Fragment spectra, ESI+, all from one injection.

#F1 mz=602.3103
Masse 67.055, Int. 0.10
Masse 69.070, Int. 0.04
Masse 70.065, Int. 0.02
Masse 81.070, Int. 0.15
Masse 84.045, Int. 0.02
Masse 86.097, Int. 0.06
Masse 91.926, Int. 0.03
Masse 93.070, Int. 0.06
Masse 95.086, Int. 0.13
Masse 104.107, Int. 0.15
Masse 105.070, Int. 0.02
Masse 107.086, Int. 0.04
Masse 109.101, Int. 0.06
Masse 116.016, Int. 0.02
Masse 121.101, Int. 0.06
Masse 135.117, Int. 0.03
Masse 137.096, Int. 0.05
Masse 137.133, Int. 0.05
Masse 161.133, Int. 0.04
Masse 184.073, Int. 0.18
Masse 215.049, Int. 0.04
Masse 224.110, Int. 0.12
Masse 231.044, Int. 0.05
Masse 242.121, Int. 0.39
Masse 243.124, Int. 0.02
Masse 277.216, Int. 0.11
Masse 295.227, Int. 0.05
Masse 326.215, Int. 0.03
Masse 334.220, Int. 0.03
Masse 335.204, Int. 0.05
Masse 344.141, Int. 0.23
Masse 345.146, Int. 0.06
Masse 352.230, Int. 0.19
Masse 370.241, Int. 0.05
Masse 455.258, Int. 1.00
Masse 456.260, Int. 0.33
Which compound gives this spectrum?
Low-mass fragments fit 121.101 C9H13+, 109.101 C8H13+, 104.107 C5H14NO+, 95.086 C7H11+, 93.070 C7H9+, 86.097 C5H12N+, 81.070 C6H9+, 67.055 C5H7+. No confident formula. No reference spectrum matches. Retention time: 4.1 min.

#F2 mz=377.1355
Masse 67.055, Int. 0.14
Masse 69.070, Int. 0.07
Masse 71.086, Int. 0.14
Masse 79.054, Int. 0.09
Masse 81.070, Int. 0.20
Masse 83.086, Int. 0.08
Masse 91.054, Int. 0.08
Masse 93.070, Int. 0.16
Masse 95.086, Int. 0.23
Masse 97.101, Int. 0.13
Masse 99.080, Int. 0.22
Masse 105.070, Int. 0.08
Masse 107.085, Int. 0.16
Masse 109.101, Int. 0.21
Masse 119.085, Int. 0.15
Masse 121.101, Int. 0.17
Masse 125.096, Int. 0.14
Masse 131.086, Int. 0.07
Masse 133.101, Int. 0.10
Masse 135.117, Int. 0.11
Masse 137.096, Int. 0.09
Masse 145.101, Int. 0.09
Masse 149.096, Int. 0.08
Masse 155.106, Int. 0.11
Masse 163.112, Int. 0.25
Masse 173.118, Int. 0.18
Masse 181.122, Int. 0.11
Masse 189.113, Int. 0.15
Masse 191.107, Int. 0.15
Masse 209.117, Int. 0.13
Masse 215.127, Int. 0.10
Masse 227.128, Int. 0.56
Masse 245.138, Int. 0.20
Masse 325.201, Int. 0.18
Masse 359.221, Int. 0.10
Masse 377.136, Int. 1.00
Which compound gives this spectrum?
Ion C21H22NaO5+, likely [M+Na]+ of C21H22O5; structure open. A better scan would help confirm this. Retention time: 4.1 min.
Peaks: 67.055 C5H7+; 69.070 C5H9+; 71.086 C5H11+; 79.054 C6H7+; 81.070 C6H9+; 83.086 C6H11+; 91.054 C7H7+; 93.070 C7H9+; 95.086 C7H11+; 97.101 C7H13+; 99.080 C6H11O+; 105.070 C8H9+; 107.085 C8H11+; 109.101 C8H13+; 119.085 C9H11+; 121.101 C9H13+; 125.096 C8H13O+; 131.086 C10H11+; 133.101 C10H13+; 135.117 C10H15+; 137.096 C9H13O+; 145.101 C11H13+; 149.096 C10H13O+; 155.106 C9H15O2+; 163.112 C11H15O+; 173.118 C9H17O3+; 181.122 C11H17O2+; 189.113 C9H17O4+; 191.107 C12H15O2+; 209.117 C12H17O3+; 377.136 C21H22NaO5+ (precursor)

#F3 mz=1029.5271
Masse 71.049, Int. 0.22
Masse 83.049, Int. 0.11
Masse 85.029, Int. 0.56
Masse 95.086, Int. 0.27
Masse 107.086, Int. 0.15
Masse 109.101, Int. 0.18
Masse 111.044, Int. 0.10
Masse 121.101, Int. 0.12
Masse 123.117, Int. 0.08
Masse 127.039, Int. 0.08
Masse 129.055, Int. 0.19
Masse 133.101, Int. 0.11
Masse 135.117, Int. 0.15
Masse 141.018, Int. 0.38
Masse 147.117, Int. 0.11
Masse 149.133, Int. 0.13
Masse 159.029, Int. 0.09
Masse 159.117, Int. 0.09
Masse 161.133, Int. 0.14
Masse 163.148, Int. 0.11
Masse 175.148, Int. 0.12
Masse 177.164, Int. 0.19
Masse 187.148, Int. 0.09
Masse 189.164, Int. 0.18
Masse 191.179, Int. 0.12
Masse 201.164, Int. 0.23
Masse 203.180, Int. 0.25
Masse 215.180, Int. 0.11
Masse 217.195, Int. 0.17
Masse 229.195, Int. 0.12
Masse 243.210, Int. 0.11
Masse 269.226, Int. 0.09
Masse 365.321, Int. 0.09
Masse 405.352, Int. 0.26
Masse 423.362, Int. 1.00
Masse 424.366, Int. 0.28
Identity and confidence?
Likely Pisumsaponin I, CC1OC(OC2C(OC3C(OC4CCC5(C)C(CCC6(C)C5CC=C5C7CC(C)(C)CC(OC(=O)CC(=O)O)C7(C)CCC56C)C4(C)CO)OC(C(=O)O)C(O)C3O)OC(CO)C(O)C2O)C(O)C(O)C1O or a close isomer (C51H80O21, [M+H]+). Class: Prenol lipids. Retention time: 4.2 min.
Peaks: 71.049 C4H7O+; 83.049 C5H7O+; 85.029 C4H5O2+; 95.086 C7H11+; 107.086 C8H11+; 109.101 C8H13+; 111.044 C6H7O2+; 121.101 C9H13+; 123.117 C9H15+; 127.039 C6H7O3+; 129.055 C6H9O3+; 133.101 C10H13+; 135.117 C10H15+; 141.018 C6H5O4+; 147.117 C11H15+; 149.133 C11H17+; 159.029 C6H7O5+; 159.117 C12H15+; 161.133 C12H17+; 163.148 C12H19+; 175.148 C13H19+; 177.164 C13H21+; 187.148 C14H19+; 189.164 C14H21+; 191.179 C14H23+; 201.164 C15H21+; 203.180 C15H23+; 215.180 C16H23+; 217.195 C16H25+; 229.195 C17H25+; 243.210 C18H27+; 269.226 C20H29+; 365.321 C27H41+; 405.352 C30H45+; 423.362 C30H47O+
Structure candidates for C51H80O21 [M+H]+, most likely first: Pisumsaponin I, CC1OC(OC2C(OC3C(OC4CCC5(C)C(CCC6(C)C5CC=C5C7CC(C)(C)CC(OC(=O)CC(=O)O)C7(C)CCC56C)C4(C)CO)OC(C(=O)O)C(O)C3O)OC(CO)C(O)C2O)C(O)C(O)C1O: 8%; 3-(4'O-Malonyl)Rha(1-2)Gal(1-2)GluA-Soyasaponenol B( NMR), CC1OC(OC2C(OC3C(OC4CCC5(C)C(CCC6(C)C5CC=C5C7CC(C)(C)CC(O)C7(C)CCC56C)C4(C)CO)OC(C(=O)O)C(O)C3O)OC(CO)C(O)C2O)C(O)C(O)C1OC(=O)CC(=O)O: 6%; other: 86%

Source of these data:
Sample origin: Mus musculus
Instrument: Q Exactive
Study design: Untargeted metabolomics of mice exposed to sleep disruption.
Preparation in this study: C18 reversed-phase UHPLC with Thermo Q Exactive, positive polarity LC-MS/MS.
Run details: treatment: sleep disruption (group not specified); strain: C57BL/6N; method: C18 reversed-phase UHPLC, positive mode, Q Exactive
Dataset: ONR MouseStudy
MassIVE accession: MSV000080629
